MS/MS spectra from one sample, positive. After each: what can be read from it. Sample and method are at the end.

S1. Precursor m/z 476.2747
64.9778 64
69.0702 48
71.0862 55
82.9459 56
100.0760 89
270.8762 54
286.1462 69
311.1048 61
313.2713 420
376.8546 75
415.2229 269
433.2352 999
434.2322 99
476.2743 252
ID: The ion is C21H44NNaO7P+. Another ion of the same compound would help confirm this. RT 370 s.

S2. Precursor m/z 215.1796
51.9853 34
74.0969 79
80.9345 39
84.9599 49
91.9103 55
93.0699 44 C7H9+
95.0853 57 C7H11+
95.1038 44
99.1043 54
105.0699 64 C8H9+
107.0858 163 C8H11+
119.0853 60 C9H11+ (loss of C7H12)
133.1011 81 C10H13+ (loss of C6H10)
135.1172 62 C10H15+ (loss of C6H8)
145.1005 43 C11H13+ (loss of C5H10)
159.1171 95 C12H15+ (loss of C4H8)
215.1798 999 C16H23+ precursor
ID: Ion formula probably C16H23+. Estimated probability 0.86. RT 320 s.

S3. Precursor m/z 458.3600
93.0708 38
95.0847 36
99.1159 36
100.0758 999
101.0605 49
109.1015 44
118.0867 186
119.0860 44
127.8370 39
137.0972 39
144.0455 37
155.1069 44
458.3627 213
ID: Fragments with one fitting formula: 118.0867 C5H12NO2+, 100.0758 C5H10NO+. RT 366 s.

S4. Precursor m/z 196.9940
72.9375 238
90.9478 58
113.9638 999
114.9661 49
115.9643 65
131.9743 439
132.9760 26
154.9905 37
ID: Likely inorganic or metal-containing ion. Estimated probability 0.80. RT 722 s.

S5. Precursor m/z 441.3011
69.0704 67 C5H9+
79.0286 46
81.0702 104 C6H9+
87.8912 61
91.9099 76
93.0702 71 C7H9+
95.0857 75 C7H11+
97.1014 111 C7H13+
104.1072 55
107.0125 55
107.0856 285 C8H11+
109.1014 430 C8H13+
121.1011 69 C9H13+
123.1170 69 C9H15+
124.0990 47
125.0712 54
131.0858 70 C10H11+
133.1005 71 C10H13+
143.0863 74 C11H11+
147.1171 87 C11H15+
149.0963 98 C10H13O+
159.1170 74 C12H15+
171.1163 76 C13H15+
175.1117 67 C12H15O+
229.1591 60 C16H21O+
253.1953 132 C19H25+
269.1877 55
279.1758 63
297.1840 279
299.2008 63 C20H27O2+
307.2077 64
315.1958 100 C20H27O3+
395.2936 107 C27H39O2+ (loss of CH2O2)
405.2773 85
423.2870 441
441.2978 999 C28H41O4+ precursor
ID: The ion is C28H41O4+. A better scan would help confirm this. Estimated probability 0.96. RT 301 s.

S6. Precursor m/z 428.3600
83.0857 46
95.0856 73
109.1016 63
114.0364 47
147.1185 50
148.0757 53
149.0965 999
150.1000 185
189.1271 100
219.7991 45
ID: C29H47O2+; most likely C29H46O2 as [M+H]+. No structure assigned. What was isolated is the M+1 isotope of that ion. Estimated probability 0.70. RT 387 s.

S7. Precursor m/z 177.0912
54.0179 49
58.0657 40
88.0219 100
91.0541 52 C7H7+ (loss of C4H6O2)
92.9416 45
111.9684 62
119.0496 237 C8H7O+ (loss of C3H6O)
121.0652 60 C8H9O+ (loss of C3H4O)
134.0966 58
149.0964 122 C10H13O+ (loss of CO)
153.9370 49
177.0914 999 C11H13O2+ precursor
ID: C11H13O2+; most likely C11H12O2 as [M+H]+. No structure assigned. A better scan would help confirm this. Estimated probability 0.77. RT 499 s.
Chance of each structure for C11H12O2 [M+H]+: 3-(4-methoxyphenyl)-2-methylprop-2-enal, COc1ccc(C=C(C)C=O)cc1 0.26; 7-Methoxy-3,4-dihydro-1(2H)-naphthalenone, COc1ccc2c(c1)C(=O)CCC2 0.09; other 0.65

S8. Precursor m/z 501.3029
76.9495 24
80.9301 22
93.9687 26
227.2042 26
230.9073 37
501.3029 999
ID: Ion formula probably C24H46NaO9+. Another ion of the same compound would help confirm this. RT 376 s.

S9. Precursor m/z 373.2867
60.0449 52 C2H6NO+
83.0170 48
91.9108 51
92.0367 51
130.0653 977 C9H8N+
132.0807 107 C9H10N+
146.8710 54
151.0767 89
156.0811 999 C11H10N+
174.0911 422 C11H12NO+
191.1184 291 C11H15N2O+
268.0578 54
355.2706 117
364.2733 51
373.2887 61 C23H37N2O2+ precursor
ID: C23H37N2O2+; most likely C23H36N2O2 as [M+H]+. No structure assigned. Estimated probability 0.89. RT 395 s.
Chance of each structure for C23H36N2O2 [M+H]+: CCCCCCCCCCCC(=O)NC(CO)Cc1c[nH]c2ccccc12 (in silico) 0.21; other 0.79

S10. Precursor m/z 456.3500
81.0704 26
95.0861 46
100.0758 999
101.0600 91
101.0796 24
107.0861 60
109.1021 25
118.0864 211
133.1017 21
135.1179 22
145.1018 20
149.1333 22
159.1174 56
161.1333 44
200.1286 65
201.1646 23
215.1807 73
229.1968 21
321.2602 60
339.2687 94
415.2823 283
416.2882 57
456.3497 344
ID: Fragments with one fitting formula: 159.1174 C12H15+, 118.0864 C5H12NO2+, 107.0861 C8H11+, 101.0600 C5H9O2+, 100.0758 C5H10NO+. Ranked ion formulas (unconfirmed): C26H50NO3S+ (score 0.30, explains 57%). RT 319 s.

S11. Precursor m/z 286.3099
58.0657 450 C3H8N+
62.0606 625 C2H8NO+
83.0859 60 C6H11+
136.0421 45
145.0163 46
150.9607 48
152.1301 42
153.1263 50
223.0630 69
286.3103 999 C18H40NO+ precursor
ID: Ion formula probably C18H40NO+. Estimated probability 0.75. RT 407 s.

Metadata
Organism or sample type: Rattus norvegicus
Mass spectrometer: Q Exactive
Study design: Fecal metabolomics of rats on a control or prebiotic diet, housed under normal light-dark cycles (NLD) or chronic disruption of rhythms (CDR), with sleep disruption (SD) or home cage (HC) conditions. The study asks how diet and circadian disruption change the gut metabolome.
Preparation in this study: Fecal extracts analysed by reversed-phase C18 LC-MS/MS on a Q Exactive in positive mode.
Setting: chronic disruption of rhythms
Treatment: prebiotic diet
Material: feces
Dataset: ONR Primary - Rat - fecal
